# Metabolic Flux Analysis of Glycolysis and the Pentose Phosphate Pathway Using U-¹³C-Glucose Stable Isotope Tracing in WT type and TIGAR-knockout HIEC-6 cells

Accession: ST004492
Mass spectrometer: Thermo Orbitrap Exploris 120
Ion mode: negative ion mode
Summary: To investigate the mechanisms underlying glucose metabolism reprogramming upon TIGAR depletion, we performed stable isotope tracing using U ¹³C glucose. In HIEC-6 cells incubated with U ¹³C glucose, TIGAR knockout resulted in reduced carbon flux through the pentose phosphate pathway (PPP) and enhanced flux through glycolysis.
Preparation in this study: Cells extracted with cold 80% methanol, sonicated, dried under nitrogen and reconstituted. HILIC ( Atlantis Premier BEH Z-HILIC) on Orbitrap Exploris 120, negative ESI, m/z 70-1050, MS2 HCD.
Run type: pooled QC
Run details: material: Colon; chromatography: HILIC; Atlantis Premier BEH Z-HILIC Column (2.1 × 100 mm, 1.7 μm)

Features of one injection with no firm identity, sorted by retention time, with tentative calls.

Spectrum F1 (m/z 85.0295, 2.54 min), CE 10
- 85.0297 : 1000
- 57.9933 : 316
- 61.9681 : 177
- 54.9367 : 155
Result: Ion formula probably C4H5O2-. The spectrum may be mixed.

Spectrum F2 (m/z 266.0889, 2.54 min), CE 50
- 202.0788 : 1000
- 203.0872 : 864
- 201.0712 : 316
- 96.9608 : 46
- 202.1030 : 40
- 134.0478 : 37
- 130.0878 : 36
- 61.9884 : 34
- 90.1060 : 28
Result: Ion formula probably C10H12N5O4-. Some main peaks are unassigned, so the spectrum may be mixed.

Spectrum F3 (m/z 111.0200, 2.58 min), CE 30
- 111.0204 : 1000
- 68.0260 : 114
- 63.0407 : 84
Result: Ion formula probably C4H3N2O2-. This scan alone may not settle the call.

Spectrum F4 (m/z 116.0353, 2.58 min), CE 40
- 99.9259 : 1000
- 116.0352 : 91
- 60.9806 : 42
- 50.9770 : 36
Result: Ion formula probably C4H6NO3-. The spectrum may be mixed.

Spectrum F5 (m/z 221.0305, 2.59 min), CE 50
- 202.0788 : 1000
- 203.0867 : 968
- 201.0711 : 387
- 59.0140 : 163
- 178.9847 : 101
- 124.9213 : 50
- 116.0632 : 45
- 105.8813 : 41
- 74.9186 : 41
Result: Small ions: 59.0140 C2H3O2-. The spectrum may be mixed.

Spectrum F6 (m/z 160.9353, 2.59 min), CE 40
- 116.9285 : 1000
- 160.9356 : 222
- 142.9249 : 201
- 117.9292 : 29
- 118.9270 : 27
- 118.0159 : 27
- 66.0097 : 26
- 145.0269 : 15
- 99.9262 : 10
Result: Reads as inorganic or metal-containing ion. (p = 0.80)

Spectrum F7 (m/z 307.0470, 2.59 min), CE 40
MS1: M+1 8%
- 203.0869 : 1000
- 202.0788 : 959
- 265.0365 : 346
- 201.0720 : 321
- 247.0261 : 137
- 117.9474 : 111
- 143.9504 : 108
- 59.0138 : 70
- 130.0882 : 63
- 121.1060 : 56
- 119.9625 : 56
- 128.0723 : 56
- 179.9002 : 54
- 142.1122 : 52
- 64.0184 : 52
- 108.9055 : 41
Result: Neutral losses: C2H2O to 265.0365, C2H4O2 to 247.0261. Small ions: 59.0138 C2H3O2-.

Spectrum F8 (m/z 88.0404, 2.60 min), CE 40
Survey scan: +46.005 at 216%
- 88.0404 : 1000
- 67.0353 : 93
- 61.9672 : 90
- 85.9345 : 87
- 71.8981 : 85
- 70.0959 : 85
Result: Ion formula probably C3H6NO2-.
